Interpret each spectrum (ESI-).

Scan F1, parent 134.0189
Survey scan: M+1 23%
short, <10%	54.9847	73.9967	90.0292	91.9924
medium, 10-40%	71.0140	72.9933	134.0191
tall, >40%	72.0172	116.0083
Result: Ion formula probably C5HN4O-. What was isolated is the M+1 isotope of that ion. tR 11.5 min. CE 53.

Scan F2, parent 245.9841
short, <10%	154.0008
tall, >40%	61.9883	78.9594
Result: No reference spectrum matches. Tentative formulas, best first: C4H9NO7PS- 0.32. The spectrum may be mixed. tR 11.4 min. CE 53.

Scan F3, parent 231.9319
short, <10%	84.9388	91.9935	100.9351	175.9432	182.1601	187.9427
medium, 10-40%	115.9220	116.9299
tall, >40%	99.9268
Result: Reads as inorganic or metal-containing ion. Confidence 0.80. tR 11.5 min. CE 53.

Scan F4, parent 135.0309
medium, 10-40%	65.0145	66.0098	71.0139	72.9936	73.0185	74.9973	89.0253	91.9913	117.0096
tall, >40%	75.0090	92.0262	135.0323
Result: Fragment formulas: 92.0262 C4H2N3-, 65.0145 C3HN2-. Composition C5H3N4O-; not identified further. The spectrum may be mixed. tR 11.5 min. CE 53.

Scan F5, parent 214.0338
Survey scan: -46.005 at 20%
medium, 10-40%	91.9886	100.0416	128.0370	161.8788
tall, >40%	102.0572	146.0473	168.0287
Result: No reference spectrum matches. No formula scored well. Losses from the precursor: CH2O2 to 168.0287. Small ions: 146.0473 C6H4N5-. tR 11.5 min. CE 53.

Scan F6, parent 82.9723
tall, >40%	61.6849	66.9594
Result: Reads as inorganic or metal-containing ion. A better scan would help confirm this. Confidence 0.78. tR 11.4 min. CE 53.

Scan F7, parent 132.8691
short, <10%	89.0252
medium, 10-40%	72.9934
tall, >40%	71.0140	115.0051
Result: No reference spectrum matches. No formula scored well. The spectrum may be mixed. tR 11.4 min. CE 53.

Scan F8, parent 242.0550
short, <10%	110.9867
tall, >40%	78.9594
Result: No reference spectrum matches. Tentative formulas, best first: C5H13N3O6P- 0.20. tR 11.3 min. CE 53.

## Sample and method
MS platform: Thermo Q Exactive Orbitrap
Preparation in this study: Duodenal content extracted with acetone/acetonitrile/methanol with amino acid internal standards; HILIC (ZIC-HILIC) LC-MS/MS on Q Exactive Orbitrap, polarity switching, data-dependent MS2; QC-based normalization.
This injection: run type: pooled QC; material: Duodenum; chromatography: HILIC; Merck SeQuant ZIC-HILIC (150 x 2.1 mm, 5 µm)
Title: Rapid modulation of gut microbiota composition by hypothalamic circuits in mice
